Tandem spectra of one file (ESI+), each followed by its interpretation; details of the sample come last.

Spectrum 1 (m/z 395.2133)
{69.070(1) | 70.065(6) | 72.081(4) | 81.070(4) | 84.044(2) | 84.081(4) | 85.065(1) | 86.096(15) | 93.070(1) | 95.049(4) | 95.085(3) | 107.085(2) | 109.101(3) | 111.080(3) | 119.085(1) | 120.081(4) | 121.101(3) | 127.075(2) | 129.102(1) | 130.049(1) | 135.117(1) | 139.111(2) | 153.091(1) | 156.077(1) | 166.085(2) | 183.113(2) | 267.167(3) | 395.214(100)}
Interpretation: Tentative composition C18H32N2NaO6+. Another ion of the same compound would help confirm this. Retention 2.4 min.
Assigned peaks: m/z 395.214 C18H32N2NaO6+ precursor; m/z 267.167 C12H24N2NaO3+; m/z 166.085 C9H12NO2+; m/z 156.077 C9H11NNa+; m/z 153.091 C9H13O2+; m/z 139.111 C9H15O+; m/z 135.117 C10H15+; m/z 130.049 C5H8NO3+; m/z 129.102 C6H13N2O+; m/z 127.075 C7H11O2+; m/z 121.101 C9H13+; m/z 120.081 C8H10N+; m/z 119.085 C9H11+; m/z 111.080 C7H11O+; m/z 109.101 C8H13+; m/z 107.085 C8H11+; m/z 95.085 C7H11+; m/z 95.049 C6H7O+; m/z 93.070 C7H9+; m/z 86.096 C5H12N+; m/z 85.065 C5H9O+; m/z 84.081 C5H10N+; m/z 84.044 C4H6NO+; m/z 81.070 C6H9+; m/z 72.081 C4H10N+; m/z 70.065 C4H8N+; m/z 69.070 C5H9+

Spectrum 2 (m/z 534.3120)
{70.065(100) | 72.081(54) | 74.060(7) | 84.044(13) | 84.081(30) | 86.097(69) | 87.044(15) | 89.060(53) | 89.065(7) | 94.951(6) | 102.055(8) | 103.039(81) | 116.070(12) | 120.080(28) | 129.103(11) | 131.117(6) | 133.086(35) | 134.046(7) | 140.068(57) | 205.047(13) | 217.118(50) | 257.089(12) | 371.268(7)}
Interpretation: Tentative composition C22H48NO13+. Retention 2.4 min.
Assigned peaks: m/z 257.089 C11H15NO6+•; m/z 133.086 C6H13O3+; m/z 103.039 C4H7O3+; m/z 89.060 C4H9O2+; m/z 87.044 C4H7O2+

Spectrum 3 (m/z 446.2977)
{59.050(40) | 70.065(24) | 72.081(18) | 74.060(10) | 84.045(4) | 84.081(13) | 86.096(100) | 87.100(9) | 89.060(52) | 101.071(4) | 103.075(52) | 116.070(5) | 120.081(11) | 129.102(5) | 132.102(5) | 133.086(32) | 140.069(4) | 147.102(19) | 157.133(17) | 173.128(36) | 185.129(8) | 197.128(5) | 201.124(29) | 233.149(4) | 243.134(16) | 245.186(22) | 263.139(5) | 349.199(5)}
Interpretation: By mass alone: 120.081 C8H10N+, 116.070 C5H10NO2+, 89.060 C4H9O2+, 86.096 C5H12N+, 84.081 C5H10N+, 74.060 C3H8NO+, 72.081 C4H10N+, 70.065 C4H8N+, 59.050 C3H7O+. Retention 2.5 min.

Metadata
Organism or sample type: Mus musculus
MS platform: Q Exactive
Preparation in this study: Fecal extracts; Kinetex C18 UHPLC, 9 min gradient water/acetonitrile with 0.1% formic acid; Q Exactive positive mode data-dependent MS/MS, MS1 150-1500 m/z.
Strain: C57BL/6N
Material: feces
Method: C18 UHPLC, Q Exactive, positive mode
Study: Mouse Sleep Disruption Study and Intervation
